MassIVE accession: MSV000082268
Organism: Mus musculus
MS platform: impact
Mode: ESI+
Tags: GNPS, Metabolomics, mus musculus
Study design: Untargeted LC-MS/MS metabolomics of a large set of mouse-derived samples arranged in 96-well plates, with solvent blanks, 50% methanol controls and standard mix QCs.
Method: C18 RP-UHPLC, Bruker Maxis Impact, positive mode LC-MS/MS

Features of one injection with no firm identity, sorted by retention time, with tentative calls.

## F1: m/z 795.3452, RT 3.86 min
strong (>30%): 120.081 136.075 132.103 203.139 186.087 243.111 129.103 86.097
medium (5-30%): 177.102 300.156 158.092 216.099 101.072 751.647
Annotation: Small ions: 158.092 C6H12N3O2+, 86.097 C5H12N+. Possible markers: 86.097 (leucine or isoleucine immonium).

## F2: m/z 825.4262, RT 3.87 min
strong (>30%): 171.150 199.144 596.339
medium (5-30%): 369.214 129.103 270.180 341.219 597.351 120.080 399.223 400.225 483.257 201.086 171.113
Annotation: Small ions: 171.150 C9H19N2O+, 171.113 C8H15N2O2+.

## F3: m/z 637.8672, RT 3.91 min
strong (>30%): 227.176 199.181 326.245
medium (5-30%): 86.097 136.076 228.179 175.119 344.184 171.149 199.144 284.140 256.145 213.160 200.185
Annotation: Small ions: 171.149 C9H19N2O+, 136.076 C8H10NO+, 86.097 C5H12N+. Possible markers: 136.076 (tyrosine immonium), 86.097 (leucine or isoleucine immonium).

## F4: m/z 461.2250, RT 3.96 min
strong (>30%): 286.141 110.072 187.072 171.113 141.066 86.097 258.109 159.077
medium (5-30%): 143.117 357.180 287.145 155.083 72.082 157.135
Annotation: Small ions: 171.113 C8H15N2O2+, 159.077 C6H11N2O3+, 141.066 C6H9N2O2+, 86.097 C5H12N+. Possible markers: 86.097 (leucine or isoleucine immonium).

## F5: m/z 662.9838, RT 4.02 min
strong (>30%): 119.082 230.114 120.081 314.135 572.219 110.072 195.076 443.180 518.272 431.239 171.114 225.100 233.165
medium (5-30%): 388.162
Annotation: Small ions: 119.082 C4H11N2O2+.

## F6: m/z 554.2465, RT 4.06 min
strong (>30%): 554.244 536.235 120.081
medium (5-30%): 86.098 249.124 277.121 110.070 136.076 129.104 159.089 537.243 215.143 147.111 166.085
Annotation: Precursor loses H2O to 536.235. Small ions: 136.076 C8H10NO+. Possible markers: 136.076 (tyrosine immonium).

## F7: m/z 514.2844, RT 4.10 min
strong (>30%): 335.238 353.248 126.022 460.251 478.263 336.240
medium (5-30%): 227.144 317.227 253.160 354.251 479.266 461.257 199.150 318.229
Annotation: Likely 7-oxo-taurodeoxycholate, CC(CCC(=O)NCCS(=O)(=O)O)C1CCC2C3C(=O)CC4CC(O)CCC4(C)C3CC(O)C12C (C26H43NO7S, [M+H]+). Class: Steroids and steroid derivatives.
Peaks: 126.022: C2H8NO3S+ | 227.144: C16H19O+ | 317.227: C24H29+ | 335.238: C24H31O+ | 353.248: C24H33O2+ | 460.251: C26H38NO4S+ | 478.263: C26H40NO5S+
Ranked candidates for C26H43NO7S [M+H]+: 7-oxo-taurodeoxycholate, CC(CCC(=O)NCCS(=O)(=O)O)C1CCC2C3C(=O)CC4CC(O)CCC4(C)C3CC(O)C12C (70%) | none of these (30%)

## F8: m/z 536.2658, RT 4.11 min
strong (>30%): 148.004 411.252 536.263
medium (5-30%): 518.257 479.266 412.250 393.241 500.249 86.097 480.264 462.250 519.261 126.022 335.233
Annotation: Tentatively CC(CCC(=O)NCCS(=O)(=O)O)C1CCC2C3C(O)CC4CC(O)CCC4(C)C3CC(=O)C12C or a related isomer (C26H43NO7S, [M+Na]+). Class: Steroids and steroid derivatives.
Peaks: 86.097: C5H12N+ | 126.022: C2H8NO3S+ | 411.252: C24H36NaO4+ | 518.257: C26H41NNaO6S+ | 536.263: precursor
